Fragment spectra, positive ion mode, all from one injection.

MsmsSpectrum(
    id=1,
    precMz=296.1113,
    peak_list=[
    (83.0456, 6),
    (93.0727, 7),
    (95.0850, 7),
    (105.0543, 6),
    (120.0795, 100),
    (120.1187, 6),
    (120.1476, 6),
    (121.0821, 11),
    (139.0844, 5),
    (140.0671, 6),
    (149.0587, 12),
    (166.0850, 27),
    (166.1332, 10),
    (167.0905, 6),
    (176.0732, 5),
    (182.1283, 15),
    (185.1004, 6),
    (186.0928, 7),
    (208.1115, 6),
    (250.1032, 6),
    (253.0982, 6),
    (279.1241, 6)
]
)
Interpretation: Ion formula probably C14H18NO6+. A better scan would help confirm this. Estimated probability 0.65. Eluted at 58 s.
Fragment ions: 166.0850 C9H12NO2+ loss of C5H6O4 | 149.0587 C9H9O2+ loss of C5H9NO4 | 120.0795 C8H10N+ loss of C6H8O6 | 105.0543 C4H9O3+ loss of C10H9NO3 | 95.0850 C7H11+

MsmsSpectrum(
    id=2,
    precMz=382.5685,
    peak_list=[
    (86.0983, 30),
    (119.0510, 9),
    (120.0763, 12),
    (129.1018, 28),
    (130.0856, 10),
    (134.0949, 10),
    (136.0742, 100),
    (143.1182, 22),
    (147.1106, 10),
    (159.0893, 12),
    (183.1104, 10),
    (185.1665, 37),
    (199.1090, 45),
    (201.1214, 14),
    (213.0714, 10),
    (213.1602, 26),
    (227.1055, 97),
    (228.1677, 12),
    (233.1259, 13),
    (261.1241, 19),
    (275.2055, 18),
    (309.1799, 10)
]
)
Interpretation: Small ions: 143.1182 C7H15N2O+, 129.1018 C6H13N2O+. No confident formula. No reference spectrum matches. Eluted at 179 s.

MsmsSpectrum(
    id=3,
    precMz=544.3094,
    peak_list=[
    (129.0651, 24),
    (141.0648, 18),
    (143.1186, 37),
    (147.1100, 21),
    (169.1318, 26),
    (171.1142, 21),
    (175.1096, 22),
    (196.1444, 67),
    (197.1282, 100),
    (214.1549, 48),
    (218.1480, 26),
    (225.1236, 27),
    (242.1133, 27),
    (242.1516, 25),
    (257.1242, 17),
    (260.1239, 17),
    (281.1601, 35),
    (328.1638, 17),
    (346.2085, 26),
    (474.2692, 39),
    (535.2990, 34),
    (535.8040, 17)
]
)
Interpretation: Small ions: 129.0651 C5H9N2O2+. No confident formula. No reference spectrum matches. Eluted at 163 s.

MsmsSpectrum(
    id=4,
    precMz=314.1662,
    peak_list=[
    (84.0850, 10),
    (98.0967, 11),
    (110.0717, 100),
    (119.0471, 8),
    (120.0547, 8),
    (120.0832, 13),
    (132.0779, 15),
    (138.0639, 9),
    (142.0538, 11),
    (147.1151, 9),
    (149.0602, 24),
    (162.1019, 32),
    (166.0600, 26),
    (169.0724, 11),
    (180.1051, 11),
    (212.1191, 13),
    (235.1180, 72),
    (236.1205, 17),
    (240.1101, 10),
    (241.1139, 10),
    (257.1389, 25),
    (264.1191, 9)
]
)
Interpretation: Small ions: 162.1019 C9H12N3+, 120.0547 C6H6N3+, 98.0967 C6H12N+. No confident formula. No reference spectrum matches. Eluted at 172 s.

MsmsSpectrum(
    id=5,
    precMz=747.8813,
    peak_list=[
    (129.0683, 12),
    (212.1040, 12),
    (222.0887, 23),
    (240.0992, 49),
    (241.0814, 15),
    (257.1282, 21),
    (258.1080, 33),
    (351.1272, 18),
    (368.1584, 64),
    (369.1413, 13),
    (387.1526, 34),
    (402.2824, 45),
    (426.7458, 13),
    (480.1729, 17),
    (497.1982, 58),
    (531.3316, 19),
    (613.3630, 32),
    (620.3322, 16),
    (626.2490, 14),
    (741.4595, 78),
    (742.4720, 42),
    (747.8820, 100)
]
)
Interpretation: No confident formula. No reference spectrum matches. Eluted at 164 s.

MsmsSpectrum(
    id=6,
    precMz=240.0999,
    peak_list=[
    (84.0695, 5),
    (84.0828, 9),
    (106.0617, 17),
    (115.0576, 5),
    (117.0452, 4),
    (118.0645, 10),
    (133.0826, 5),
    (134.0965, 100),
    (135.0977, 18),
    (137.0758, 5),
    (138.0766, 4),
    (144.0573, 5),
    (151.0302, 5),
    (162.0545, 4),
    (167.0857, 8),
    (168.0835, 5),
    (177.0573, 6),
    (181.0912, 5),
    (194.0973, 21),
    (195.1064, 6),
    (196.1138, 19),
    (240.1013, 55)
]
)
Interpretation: Small ions: 134.0965 C9H12N+, 118.0645 C8H8N+. No confident formula. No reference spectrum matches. Eluted at 74 s.

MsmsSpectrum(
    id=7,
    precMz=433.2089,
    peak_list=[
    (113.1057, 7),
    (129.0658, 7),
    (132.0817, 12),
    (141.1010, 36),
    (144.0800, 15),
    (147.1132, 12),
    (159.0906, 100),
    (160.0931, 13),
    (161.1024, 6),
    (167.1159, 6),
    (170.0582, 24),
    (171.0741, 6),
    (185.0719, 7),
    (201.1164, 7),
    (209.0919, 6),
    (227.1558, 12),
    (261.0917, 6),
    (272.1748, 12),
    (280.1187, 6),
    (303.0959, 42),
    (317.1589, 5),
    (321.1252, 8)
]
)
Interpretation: Small ions: 144.0800 C10H10N+, 129.0658 C5H9N2O2+. No confident formula. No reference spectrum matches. Eluted at 159 s.

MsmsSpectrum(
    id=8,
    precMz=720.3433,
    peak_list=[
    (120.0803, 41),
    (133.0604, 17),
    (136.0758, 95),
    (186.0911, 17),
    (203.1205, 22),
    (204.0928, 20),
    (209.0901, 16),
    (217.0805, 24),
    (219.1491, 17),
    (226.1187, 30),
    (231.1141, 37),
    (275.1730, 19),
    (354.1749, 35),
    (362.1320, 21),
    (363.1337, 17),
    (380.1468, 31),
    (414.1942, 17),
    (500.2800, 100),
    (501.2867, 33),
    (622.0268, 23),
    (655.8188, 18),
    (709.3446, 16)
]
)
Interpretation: Small ions: 136.0758 C8H10NO+, 120.0803 C8H10N+. No confident formula. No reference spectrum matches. Eluted at 179 s.

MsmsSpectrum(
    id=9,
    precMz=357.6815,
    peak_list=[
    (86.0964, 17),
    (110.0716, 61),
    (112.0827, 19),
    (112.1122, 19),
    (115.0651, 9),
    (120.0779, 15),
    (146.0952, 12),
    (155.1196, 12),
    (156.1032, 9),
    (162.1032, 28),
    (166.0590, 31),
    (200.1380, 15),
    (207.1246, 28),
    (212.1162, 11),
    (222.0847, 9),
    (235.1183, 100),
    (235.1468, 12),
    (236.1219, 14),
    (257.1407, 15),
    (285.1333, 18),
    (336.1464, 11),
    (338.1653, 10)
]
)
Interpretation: Small ions: 112.1122 C7H14N+, 86.0964 C5H12N+. No confident formula. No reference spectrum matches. Eluted at 171 s.

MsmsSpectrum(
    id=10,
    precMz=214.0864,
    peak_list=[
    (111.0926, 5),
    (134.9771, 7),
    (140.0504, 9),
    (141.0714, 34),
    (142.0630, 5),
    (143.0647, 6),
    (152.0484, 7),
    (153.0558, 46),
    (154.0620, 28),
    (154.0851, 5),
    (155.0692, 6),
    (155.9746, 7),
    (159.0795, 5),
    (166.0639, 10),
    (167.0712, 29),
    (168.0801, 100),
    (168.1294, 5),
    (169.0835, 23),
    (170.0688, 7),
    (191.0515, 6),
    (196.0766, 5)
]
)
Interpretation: Ion formula probably C13H12NO2+. Another ion of the same compound would help confirm this. Eluted at 103 s.

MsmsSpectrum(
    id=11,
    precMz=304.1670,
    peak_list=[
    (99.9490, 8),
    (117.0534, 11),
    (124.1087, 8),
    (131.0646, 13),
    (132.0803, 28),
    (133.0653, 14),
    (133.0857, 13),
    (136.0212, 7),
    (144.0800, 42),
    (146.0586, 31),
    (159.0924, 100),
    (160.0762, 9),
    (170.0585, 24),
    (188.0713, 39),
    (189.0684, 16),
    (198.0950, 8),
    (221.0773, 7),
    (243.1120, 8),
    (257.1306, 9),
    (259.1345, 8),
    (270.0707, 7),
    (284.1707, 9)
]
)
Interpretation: Small ions: 144.0800 C10H10N+, 132.0803 C9H10N+. No confident formula. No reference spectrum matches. Eluted at 146 s.

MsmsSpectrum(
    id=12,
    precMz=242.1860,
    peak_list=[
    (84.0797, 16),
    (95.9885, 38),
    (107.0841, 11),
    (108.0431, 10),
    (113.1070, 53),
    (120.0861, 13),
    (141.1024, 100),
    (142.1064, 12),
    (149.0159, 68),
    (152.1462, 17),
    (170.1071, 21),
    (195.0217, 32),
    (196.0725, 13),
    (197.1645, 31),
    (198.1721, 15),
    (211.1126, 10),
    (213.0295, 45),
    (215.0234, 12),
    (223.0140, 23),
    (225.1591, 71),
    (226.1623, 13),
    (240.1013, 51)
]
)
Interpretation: C12H24N3O2+; most likely C12H23N3O2 as [M+H]+. No structure assigned. Some main peaks are unassigned, so the spectrum may be mixed. Eluted at 46 s.

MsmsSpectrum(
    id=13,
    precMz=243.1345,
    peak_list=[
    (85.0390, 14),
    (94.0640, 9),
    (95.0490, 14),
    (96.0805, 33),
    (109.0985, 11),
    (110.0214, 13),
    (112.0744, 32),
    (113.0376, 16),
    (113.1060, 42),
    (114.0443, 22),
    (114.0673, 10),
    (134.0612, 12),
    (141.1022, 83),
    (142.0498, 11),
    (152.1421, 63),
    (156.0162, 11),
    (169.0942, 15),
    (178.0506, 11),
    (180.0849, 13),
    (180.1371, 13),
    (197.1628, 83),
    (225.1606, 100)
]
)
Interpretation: Small ions: 142.0498 C6H8NO3+, 141.1022 C7H13N2O+, 96.0805 C6H10N+, 95.0490 C6H7O+, 85.0390 C3H5N2O+. No confident formula. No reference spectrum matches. Eluted at 35 s.

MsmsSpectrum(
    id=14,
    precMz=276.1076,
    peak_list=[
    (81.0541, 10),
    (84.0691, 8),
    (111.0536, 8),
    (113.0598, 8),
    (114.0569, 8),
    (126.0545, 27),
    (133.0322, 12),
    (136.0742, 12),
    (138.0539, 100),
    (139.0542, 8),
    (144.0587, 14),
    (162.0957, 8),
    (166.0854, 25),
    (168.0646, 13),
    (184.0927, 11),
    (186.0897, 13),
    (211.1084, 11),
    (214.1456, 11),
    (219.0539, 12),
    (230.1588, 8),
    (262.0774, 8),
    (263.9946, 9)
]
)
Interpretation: [M+H-H2O]+ of C11H19NO8; best candidate, uncertain: N-Acetylmuramic Acid, CC(=O)NC1C(O)OC(CO)C(O)C1OC(C)C(=O)O. Estimated probability 0.58. Eluted at 30 s.
Possible structures for C11H19NO8 [M+H-H2O]+ (probability): 58% N-Acetylmuramic Acid, CC(=O)NC1C(O)OC(CO)C(O)C1OC(C)C(=O)O | 4% 2-Acetamido-4-O-(1-carboxyethyl)-2-deoxyglucose, CC(=O)NC1C(O)OC(CO)C(OC(C)C(=O)O)C1O | 38% something else
Fragment ions: 168.0646 C8H10NO3+ loss of C3H8O4 | 166.0854 C9H12NO2+ loss of C2H6O5 | 138.0539 C7H8NO2+ loss of C4H10O5 | 126.0545 C6H8NO2+ loss of C5H10O5 | 113.0598 C6H9O2+ loss of C5H9NO5

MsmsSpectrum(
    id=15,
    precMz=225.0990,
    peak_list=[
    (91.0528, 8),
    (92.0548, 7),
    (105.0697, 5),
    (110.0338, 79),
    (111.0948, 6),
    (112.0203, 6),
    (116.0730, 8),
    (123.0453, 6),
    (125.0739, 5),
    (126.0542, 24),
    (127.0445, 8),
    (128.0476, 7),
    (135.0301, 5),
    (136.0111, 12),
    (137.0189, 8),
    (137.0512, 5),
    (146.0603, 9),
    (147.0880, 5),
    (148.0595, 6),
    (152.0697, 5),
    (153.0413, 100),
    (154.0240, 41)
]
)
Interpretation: C9H13N4O3+; most likely C9H12N4O3 as [M+H]+. No structure assigned. A better scan would help confirm this. Estimated probability 0.78. Eluted at 42 s.
Fragment ions: 154.0240 C5H4N3O3+ loss of C4H9N | 152.0697 C8H10NO2+ loss of CH3N3O | 135.0301 C5H3N4O+ loss of C4H10O2 | 126.0542 C6H8NO2+ loss of C3H5N3O | 110.0338 C4H4N3O+ loss of C5H9NO2

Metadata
Organism: Mus musculus
Instrument: impact
Study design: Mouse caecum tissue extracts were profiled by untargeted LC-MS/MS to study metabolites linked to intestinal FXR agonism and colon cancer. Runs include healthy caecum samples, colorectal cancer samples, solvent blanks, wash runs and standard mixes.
Run details: method: C18 RP-UHPLC, Bruker Maxis Impact, positive ESI; extract: methanol-water (1:1); material: caecum tissue; health: healthy
Title: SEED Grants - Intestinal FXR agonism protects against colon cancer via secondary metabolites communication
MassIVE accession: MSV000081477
